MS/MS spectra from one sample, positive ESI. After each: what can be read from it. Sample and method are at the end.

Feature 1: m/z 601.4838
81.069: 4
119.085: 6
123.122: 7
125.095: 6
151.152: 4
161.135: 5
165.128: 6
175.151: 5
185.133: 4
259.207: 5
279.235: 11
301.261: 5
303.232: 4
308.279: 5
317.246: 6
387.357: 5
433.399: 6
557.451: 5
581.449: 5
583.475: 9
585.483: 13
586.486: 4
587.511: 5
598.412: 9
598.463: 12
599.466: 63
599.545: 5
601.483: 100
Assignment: Neutral losses: H2O to 583.475. Ranked ion formulas (unconfirmed): C33H65N2O7+, score 0.42. RT 12.0 min.

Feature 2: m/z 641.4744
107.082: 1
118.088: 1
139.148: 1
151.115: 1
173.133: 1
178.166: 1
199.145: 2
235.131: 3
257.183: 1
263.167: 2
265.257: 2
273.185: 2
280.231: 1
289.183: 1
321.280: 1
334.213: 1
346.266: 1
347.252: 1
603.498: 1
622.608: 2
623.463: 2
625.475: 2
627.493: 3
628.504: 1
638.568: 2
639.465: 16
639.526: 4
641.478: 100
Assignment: Tentative composition C40H65O6+. This scan alone may not settle the call. RT 11.9 min.

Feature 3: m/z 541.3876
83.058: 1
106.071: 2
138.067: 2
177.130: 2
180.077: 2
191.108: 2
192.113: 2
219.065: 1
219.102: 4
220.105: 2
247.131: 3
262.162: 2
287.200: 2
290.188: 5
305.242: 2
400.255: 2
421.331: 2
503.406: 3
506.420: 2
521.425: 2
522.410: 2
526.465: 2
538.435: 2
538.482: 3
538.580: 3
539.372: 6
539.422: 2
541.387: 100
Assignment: Unassigned. RT 12.0 min.

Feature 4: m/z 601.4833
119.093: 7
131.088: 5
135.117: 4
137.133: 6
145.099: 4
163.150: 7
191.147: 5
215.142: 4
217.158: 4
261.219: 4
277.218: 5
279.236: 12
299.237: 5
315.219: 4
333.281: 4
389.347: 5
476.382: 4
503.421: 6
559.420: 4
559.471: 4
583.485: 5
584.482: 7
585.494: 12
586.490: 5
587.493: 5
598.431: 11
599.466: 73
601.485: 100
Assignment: Low-mass fragments fit 163.150 C12H19+, 137.133 C10H17+. RT 12.0 min.

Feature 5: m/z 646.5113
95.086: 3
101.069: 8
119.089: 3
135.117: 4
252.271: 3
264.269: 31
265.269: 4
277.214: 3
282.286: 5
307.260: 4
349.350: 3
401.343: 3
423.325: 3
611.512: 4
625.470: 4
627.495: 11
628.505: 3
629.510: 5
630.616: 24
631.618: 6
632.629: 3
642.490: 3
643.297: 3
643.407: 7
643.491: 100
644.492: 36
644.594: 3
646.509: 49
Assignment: Tentative composition C38H70NaO6+. What was isolated is the M+1 isotope of that ion. RT 12.0 min.

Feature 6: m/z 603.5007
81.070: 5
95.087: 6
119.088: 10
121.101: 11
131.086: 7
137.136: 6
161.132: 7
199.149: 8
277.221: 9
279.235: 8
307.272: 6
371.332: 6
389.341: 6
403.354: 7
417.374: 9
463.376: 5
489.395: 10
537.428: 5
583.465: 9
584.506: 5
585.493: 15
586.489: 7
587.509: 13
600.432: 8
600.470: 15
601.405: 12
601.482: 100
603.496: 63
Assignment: Ion formula C38H67O5+; adduct and structure open. RT 11.9 min.

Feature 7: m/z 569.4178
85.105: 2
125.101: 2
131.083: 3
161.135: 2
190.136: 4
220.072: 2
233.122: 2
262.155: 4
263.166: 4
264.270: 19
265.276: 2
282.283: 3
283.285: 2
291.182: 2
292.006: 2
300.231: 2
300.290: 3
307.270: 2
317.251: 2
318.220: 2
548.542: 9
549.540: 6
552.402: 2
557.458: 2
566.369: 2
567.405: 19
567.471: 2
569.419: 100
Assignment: No annotation. RT 11.9 min.

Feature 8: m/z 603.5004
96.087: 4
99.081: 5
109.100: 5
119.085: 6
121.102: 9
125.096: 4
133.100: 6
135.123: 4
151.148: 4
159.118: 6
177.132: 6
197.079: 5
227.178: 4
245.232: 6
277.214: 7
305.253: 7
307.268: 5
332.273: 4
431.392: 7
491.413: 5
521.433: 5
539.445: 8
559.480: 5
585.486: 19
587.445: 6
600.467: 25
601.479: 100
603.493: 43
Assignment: Tentative composition C38H67O5+. RT 12.0 min.

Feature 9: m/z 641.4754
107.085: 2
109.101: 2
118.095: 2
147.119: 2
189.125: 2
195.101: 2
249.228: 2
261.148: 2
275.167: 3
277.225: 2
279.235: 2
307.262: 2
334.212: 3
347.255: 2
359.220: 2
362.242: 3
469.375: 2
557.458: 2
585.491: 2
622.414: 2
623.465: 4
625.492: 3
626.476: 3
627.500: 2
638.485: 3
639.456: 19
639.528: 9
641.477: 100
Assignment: Tentative composition C40H65O6+. This scan alone may not settle the call. RT 11.9 min.

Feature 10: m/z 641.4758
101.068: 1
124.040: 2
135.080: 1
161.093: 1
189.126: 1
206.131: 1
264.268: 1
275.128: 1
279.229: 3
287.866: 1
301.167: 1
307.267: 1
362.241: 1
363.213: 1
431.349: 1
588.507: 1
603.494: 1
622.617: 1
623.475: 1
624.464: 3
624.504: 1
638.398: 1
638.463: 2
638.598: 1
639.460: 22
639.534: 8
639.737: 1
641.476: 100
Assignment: Tentative composition C40H65O6+. This scan alone may not settle the call. RT 12.0 min.

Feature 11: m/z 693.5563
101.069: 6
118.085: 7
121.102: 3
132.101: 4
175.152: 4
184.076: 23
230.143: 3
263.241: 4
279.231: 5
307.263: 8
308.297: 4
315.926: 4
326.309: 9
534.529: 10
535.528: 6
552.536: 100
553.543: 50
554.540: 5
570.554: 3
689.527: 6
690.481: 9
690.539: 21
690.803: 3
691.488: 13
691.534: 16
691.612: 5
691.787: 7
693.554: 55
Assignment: Ion formula C37H78N2O7P+; adduct and structure open. This scan alone may not settle the call. Confidence 0.91. RT 11.9 min.
Annotated peaks: 693.554 = C37H78N2O7P+ precursor | 552.536 = C35H70NO3+ | 534.529 = C35H68NO2+ | 326.309 = C20H40NO2+ | 308.297 = C20H38NO+

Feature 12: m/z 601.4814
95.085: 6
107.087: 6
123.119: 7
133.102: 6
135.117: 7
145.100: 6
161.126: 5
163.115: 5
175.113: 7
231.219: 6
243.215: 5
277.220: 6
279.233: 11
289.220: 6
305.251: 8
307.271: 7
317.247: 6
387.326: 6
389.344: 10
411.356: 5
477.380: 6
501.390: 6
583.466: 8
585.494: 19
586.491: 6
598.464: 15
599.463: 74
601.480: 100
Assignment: Low-mass fragments fit 123.119 C9H15+, 107.087 C8H11+. Ranked ion formulas (unconfirmed): C33H65N2O7+, score 0.25. RT 11.9 min.

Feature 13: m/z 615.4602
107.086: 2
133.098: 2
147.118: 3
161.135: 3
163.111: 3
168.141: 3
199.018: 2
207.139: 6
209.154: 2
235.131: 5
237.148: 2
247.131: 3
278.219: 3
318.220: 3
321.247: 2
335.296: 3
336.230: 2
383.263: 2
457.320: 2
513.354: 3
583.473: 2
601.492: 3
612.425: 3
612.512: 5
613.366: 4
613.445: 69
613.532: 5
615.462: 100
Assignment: Tentative composition C36H64NaO6+. This scan alone may not settle the call. RT 11.8 min.

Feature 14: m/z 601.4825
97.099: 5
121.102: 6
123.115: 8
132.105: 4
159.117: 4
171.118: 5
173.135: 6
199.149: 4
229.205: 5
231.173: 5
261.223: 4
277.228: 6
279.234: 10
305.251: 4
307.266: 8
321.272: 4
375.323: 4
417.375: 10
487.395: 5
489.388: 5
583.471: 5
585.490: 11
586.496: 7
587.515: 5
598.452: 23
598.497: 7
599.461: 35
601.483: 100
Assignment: Neutral losses: H2O to 583.471. Low-mass fragments fit 121.102 C9H13+. RT 12.0 min.

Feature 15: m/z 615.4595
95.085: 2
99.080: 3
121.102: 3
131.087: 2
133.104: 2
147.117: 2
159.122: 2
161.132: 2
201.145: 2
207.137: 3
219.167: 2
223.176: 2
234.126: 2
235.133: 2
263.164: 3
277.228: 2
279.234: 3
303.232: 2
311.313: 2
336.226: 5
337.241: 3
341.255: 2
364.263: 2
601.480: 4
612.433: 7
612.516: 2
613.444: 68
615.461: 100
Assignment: Tentative composition C36H64NaO6+. This scan alone may not settle the call. RT 11.9 min.

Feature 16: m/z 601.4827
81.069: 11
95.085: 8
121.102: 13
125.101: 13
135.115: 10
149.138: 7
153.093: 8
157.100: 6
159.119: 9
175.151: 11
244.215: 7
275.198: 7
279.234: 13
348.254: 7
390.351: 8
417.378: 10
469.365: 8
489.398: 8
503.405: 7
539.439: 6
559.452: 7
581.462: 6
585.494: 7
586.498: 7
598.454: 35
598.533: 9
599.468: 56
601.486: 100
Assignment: Tentative composition C36H66NaO5+. Another ion of the same compound would help confirm this. RT 11.9 min.

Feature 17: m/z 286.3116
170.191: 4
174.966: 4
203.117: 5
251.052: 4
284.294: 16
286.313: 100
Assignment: Tentative composition C18H40NO+. RT 12.0 min.

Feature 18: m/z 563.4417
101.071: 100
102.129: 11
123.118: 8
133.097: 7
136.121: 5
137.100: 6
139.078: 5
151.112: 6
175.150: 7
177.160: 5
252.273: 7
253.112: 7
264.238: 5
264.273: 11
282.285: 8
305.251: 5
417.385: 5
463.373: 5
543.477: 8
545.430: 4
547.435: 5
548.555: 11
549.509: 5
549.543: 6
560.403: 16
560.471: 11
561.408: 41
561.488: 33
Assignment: Low-mass fragments fit 123.118 C9H15+, 102.129 C6H16N+, 101.071 C4H9N2O+. RT 11.9 min.

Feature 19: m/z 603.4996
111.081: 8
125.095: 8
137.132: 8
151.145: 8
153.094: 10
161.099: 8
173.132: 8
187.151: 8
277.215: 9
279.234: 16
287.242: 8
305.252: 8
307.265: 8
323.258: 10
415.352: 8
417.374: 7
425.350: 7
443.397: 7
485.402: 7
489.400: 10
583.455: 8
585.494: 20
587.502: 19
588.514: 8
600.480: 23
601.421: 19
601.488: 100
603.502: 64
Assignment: Tentative composition C38H67O5+. RT 11.9 min.

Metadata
Species: Mus musculus
MS platform: maXis
Sample: method: reverse phase C18, ESI positive, maXis Impact HD; health: obese, CD8KO; time: 6 months; strain: C57Bl/6; antibiotics: none; material: feces; genotype: Cd8a knockout; treatment: high-fat diet; extract: ethanol-water (9:1)
Data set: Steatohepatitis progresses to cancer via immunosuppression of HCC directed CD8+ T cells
